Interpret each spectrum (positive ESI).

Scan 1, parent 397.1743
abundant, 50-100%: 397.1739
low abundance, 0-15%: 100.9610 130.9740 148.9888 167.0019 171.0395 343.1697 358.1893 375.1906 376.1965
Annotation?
Best ion formula, uncertain: C20H26N2NaO5+. This scan alone may not settle the call. Eluted at 277 s.

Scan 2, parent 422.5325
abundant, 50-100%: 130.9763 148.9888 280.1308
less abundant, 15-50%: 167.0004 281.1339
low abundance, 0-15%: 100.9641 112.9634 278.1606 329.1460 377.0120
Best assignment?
Reads as inorganic or metal-containing ion. This scan alone may not settle the call. Eluted at 272 s.

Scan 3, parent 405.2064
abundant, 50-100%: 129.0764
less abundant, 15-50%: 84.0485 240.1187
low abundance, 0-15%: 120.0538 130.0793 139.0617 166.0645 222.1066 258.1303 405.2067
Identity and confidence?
Reads as magnesium adduct ion (MgC14H34N2O8Na+). Eluted at 139 s.

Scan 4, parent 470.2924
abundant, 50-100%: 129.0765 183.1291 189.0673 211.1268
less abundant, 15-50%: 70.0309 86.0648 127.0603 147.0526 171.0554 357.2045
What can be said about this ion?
No confident match or formula. Eluted at 150 s.

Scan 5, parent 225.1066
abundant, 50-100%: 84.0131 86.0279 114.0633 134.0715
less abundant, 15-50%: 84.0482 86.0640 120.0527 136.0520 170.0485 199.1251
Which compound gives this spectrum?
Unassigned. Eluted at 78 s.

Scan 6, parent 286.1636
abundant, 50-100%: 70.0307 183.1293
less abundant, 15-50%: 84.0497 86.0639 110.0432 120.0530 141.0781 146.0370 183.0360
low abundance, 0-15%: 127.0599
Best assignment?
No confident match or formula. Eluted at 81 s.

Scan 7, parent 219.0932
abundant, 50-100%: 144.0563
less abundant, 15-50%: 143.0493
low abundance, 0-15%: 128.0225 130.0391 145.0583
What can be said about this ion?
Reads as inorganic or metal-containing ion. This scan alone may not settle the call. Eluted at 103 s.

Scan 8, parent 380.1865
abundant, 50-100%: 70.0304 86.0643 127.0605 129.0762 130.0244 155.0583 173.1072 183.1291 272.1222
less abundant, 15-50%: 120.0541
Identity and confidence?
Small ions: 173.1072 C11H13N2+. Eluted at 146 s.

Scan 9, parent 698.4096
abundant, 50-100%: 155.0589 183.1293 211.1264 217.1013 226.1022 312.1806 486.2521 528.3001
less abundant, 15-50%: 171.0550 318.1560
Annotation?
No annotation. Eluted at 162 s.

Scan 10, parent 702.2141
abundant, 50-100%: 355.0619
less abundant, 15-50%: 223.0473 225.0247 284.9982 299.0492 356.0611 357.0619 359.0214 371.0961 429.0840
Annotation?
Tentative formulas, best first: C28H42NNaO16P+, score 0.10. Eluted at 415 s.

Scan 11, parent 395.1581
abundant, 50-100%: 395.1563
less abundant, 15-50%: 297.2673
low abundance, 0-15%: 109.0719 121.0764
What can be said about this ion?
Best ion formula, uncertain: C20H24N2NaO5+. This scan alone may not settle the call. Eluted at 341 s.

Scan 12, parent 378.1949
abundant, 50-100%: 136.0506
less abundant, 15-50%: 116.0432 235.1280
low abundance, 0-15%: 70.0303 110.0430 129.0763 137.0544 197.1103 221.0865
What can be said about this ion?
Reads as magnesium adduct ion (MgC11H31N4O7Na+). Eluted at 118 s.

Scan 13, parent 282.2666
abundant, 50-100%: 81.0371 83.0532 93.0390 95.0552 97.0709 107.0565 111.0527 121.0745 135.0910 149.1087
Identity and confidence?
Unknown. Eluted at 360 s.

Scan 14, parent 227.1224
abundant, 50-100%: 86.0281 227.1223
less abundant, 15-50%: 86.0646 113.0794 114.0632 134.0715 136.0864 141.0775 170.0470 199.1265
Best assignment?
Mass differences fit CO to 199.1265. Eluted at 79 s.

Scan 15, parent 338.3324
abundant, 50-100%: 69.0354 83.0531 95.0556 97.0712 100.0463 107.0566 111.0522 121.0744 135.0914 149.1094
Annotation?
Small ions: 135.0914 C8H11N2+. Eluted at 411 s.

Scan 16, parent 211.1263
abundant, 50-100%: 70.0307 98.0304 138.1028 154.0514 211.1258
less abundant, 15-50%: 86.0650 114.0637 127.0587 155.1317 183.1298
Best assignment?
Mass differences fit CO to 183.1298. Eluted at 272 s.

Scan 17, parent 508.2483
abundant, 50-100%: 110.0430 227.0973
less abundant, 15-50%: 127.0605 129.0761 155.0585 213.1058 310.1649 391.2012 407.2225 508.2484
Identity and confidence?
No annotation. Eluted at 140 s.

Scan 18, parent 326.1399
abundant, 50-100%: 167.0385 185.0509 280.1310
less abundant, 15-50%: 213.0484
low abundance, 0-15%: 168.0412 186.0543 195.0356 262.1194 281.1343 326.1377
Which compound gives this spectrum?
Best ion formula, uncertain: C19H20NO4+. Much of the strong signal is not assigned to this ion. Eluted at 278 s.

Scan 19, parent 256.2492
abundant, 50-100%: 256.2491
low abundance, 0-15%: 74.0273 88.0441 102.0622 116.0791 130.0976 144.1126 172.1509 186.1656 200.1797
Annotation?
Unassigned. Eluted at 352 s.

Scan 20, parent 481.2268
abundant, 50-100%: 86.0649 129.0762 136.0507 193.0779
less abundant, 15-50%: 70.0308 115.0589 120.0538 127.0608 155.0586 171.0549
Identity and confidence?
No annotation. Eluted at 149 s.

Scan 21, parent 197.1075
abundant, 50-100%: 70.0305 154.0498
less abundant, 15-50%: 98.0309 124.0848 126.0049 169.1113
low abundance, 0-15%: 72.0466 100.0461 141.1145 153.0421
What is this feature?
Mass differences fit CO to 169.1113. Eluted at 242 s.

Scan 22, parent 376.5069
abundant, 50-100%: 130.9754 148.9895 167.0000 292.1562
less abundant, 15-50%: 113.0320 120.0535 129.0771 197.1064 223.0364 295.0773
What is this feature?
Reads as inorganic or metal-containing ion. This scan alone may not settle the call. Eluted at 258 s.

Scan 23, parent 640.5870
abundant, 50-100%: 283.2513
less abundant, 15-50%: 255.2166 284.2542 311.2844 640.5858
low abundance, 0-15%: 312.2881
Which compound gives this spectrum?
Best ion formula, uncertain: C39H78NO5+. Eluted at 390 s.

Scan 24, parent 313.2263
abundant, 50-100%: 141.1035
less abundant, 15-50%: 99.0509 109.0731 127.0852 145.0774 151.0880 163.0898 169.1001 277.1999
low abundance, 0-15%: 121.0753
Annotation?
No annotation. Eluted at 247 s.

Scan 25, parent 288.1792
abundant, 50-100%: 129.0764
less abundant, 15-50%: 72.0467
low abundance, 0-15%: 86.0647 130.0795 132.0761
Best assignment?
Reads as magnesium adduct ion (MgC13H28O5+). Eluted at 139 s.

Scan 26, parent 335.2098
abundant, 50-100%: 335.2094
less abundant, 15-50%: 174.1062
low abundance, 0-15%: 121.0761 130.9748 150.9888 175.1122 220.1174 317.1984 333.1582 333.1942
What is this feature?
Mass differences fit H2O to 317.1984. Small ions: 121.0761 C7H9N2+. Eluted at 261 s.

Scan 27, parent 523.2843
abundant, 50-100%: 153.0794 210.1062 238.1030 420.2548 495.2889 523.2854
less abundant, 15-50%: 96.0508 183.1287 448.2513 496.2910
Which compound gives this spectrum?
Mass differences fit CO to 495.2889, C2H5NO2 to 448.2513. Eluted at 132 s.

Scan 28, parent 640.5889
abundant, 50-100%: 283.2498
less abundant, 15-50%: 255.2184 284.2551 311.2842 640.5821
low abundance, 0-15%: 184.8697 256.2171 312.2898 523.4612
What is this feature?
Best ion formula, uncertain: C39H78NO5+. Eluted at 414 s.

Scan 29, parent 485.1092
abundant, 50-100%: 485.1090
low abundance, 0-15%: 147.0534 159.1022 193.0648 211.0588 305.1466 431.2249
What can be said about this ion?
Reads as siloxane background ion. This scan alone may not settle the call. Eluted at 347 s.

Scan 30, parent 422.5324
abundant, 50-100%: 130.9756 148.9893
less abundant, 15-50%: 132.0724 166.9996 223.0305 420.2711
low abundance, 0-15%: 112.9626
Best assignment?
Reads as inorganic or metal-containing ion. Eluted at 326 s.

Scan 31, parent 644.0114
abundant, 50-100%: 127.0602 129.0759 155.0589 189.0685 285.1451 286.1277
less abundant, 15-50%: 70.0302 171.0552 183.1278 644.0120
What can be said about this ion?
Unknown. Eluted at 124 s.

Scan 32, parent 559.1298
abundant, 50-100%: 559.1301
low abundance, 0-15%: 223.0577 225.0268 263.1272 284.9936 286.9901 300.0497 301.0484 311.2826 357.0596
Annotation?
Best ion formula, uncertain: C26H25ClN6NaO3S+. This scan alone may not settle the call. Eluted at 373 s.
Chance of each structure for C26H25ClN6O3S [M+Na]+: N#CCCN(C1CCCC1)S(=O)(=O)c1ccc(Nc2ncc3c(n2)-c2ccc(Cl)cc2NC(=O)C3)cc1, p=8% | [C-]#[N+]CCN(C1CCCC1)S(=O)(=O)c1ccc(Nc2ncc3c(n2)-c2ccc(Cl)cc2NC(=O)C3)cc1, p=3% | none of these, p=89%

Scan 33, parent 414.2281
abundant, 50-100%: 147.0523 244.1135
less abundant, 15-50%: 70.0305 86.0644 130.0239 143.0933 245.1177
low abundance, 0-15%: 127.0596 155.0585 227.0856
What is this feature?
Reads as magnesium adduct ion (MgC18H36N3O4S+). Eluted at 74 s.

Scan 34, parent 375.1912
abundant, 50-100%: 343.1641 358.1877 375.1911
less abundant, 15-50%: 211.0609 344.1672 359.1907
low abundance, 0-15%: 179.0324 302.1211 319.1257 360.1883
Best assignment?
Best ion formula, uncertain: C20H27N2O5+. This ion alone may not settle the call. Eluted at 279 s.

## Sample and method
Organism: Staphylococcus sp.
Acquired on: impact HD
Study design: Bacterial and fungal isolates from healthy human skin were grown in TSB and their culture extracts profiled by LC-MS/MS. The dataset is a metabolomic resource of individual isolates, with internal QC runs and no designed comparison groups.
Setting: human skin isolate
Material: culture extract of skin isolate
Medium: TSB
Extract: SPE HLB, 100% MeOH elution
Data set: Human Skin Microbiome Isolates
